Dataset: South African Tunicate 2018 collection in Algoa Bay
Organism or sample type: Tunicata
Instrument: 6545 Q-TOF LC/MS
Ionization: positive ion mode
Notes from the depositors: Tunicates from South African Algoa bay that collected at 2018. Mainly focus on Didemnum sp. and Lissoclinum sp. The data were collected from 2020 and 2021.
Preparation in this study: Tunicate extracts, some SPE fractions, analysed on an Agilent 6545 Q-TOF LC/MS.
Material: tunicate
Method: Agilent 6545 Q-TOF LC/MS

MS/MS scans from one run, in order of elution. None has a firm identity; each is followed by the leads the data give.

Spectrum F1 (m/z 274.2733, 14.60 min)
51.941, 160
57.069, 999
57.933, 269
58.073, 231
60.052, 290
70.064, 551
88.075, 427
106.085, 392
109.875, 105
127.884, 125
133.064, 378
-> Tentatively Lauryldiethanolamine, CCCCCCCCCCCCN(CCO)CCO or a related isomer (C16H35NO2, [M+H]+).

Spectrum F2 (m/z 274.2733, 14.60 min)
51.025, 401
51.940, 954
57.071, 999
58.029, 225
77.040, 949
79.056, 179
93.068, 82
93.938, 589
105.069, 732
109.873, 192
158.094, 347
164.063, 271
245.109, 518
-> Ion formula probably C16H36NO2+. This scan alone may not settle the call. Much of the strong signal is not assigned to this ion.

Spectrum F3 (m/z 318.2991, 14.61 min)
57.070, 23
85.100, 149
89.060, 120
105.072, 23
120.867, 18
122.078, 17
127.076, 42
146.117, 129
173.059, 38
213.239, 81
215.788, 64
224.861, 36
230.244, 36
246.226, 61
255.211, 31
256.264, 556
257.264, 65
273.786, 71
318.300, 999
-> Ion formula probably C18H40NO3+. Confidence 0.86.
Peaks:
57.070 C4H9+
85.100 C6H13+
127.076 C7H11O2+
146.117 C7H16NO2+
256.264 C16H34NO+ loss of C2H6O2
318.300 C18H40NO3+ (precursor)

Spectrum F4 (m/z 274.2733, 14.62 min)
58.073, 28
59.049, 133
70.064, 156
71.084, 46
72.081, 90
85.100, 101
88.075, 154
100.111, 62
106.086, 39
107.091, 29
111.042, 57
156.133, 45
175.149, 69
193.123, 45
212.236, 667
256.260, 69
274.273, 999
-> The ion is C16H36NO2+. Confidence 0.99.
Chance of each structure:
Palmitic acid, CCCCCCCCCCCCCCCC(=O)O as [M+NH4]+ 0.30
Lauryldiethanolamine, CCCCCCCCCCCCN(CCO)CCO as [M+H]+ 0.05
something else 0.65
Peaks:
59.049 C3H7O+
70.064 C4H8N+
72.081 C4H10N+
85.100 C6H13+
88.075 C4H10NO+
106.086 C4H12NO2+
212.236 C14H30N+ loss of C2H6O2
274.273 C16H36NO2+ (precursor)

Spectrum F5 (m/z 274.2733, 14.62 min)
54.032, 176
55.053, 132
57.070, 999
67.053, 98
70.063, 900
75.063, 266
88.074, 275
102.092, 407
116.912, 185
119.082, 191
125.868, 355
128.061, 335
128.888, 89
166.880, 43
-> Likely formula C16H35NO2 ([M+H]+, ion C16H36NO2+).

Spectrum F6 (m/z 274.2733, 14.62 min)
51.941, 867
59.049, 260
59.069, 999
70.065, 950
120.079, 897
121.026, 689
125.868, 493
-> The ion is C16H36NO2+. This scan alone may not settle the call. Much of the strong signal is not assigned to this ion.

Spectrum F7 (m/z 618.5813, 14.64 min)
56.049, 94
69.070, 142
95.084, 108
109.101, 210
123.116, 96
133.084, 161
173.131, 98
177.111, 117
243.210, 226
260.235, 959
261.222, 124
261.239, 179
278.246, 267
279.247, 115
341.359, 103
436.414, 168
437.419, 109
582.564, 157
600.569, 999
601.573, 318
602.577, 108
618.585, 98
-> Tentatively the lipid Cer 40:3;O2 (C40H75NO3, [M+H]+). Confidence 0.58.
Peaks:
56.049 C3H6N+
69.070 C5H9+
95.084 C7H11+
109.101 C8H13+
123.116 C9H15+
173.131 C13H17+
243.210 C18H27+
260.235 C18H30N+
278.246 C18H32NO+
436.414 C28H54NO2+
600.569 C40H74NO2+ loss of H2O
618.585 C40H76NO3+ (precursor)

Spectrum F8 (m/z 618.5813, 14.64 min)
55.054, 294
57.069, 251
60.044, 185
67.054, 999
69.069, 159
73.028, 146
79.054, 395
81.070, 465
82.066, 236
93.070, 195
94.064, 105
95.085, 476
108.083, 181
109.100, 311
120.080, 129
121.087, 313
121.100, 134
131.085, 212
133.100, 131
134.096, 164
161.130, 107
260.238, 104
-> Tentatively the lipid Cer 40:3;O2 (C40H75NO3, [M+H]+). This scan alone may not settle the call. Confidence 0.56.
Peaks:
55.054 C4H7+
57.069 C4H9+
60.044 C2H6NO+
67.054 C5H7+
69.069 C5H9+
73.028 C3H5O2+
79.054 C6H7+
81.070 C6H9+
93.070 C7H9+
95.085 C7H11+
109.100 C8H13+
120.080 C8H10N+
121.100 C9H13+
131.085 C10H11+
133.100 C10H13+
134.096 C9H12N+
